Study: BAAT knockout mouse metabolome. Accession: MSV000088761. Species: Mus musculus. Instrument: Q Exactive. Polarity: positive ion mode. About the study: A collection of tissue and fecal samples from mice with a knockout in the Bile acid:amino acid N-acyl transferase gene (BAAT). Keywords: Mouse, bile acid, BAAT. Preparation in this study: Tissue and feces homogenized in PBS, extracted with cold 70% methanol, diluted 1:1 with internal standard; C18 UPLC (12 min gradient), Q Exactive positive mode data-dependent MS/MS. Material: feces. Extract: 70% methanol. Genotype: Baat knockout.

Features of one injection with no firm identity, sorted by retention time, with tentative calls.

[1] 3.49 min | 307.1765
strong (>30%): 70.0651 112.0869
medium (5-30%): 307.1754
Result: Ranked ion formulas (unconfirmed): C15H23N4O3+ (score 0.83, explains 85%). Top candidate: [M+H]+ of C15H22N4O3. Under C15H23N4O3+: peaks explained: 112.0869 C5H10N3+, 70.0651 C4H8N+.

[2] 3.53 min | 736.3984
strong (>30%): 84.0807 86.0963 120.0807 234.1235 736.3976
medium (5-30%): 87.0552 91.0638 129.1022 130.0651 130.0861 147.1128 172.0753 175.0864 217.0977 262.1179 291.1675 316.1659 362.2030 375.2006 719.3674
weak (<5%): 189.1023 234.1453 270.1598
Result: Ion C33H54N9O10+, likely [M+H]+ of C33H53N9O10; structure open. Class: Polypeptides.
Fragment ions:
- 84.0807 = C5H10N+
- 86.0963 = C5H12N+
- 87.0552 = C3H7N2O+
- 120.0807 = C8H10N+
- 129.1022 = C6H13N2O+
- 130.0651 = C9H8N+
- 130.0861 = C6H12NO2+
- 147.1128 = C6H15N2O2+
- 172.0753 = C11H10NO+
- 175.0864 = C10H11N2O+
- 189.1023 = C11H13N2O+
- 217.0977 = C12H13N2O2+
- 234.1235 = C12H16N3O2+
- 262.1179 = C13H16N3O3+
- 270.1598 = C16H20N3O+
- 291.1675 = C12H19N8O+
- 316.1659 = C17H22N3O3+
- 362.2030 = C14H28N5O6+
- 375.2006 = C18H31O8+
- 736.3976 = C33H54N9O10+ (precursor)
Structure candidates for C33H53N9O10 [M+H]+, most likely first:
- CC(C)CC(NC(=O)C(Cc1ccccc1)NC(=O)C(N)CC(N)=O)C(=O)NC(C)C(=O)NCC(=O)NC(CO)C(=O)NC(CCCCN)C(=O)O (in silico): 16%
- something else: 84%

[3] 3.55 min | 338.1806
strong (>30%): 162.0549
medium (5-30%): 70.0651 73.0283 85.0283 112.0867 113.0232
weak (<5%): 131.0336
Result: By mass alone: 113.0232 C5H5O3+, 112.0867 C5H10N3+, 85.0283 C4H5O2+, 73.0283 C3H5O2+, 70.0651 C4H8N+. Often a marker: 70.0651 (proline immonium); isomers are possible.
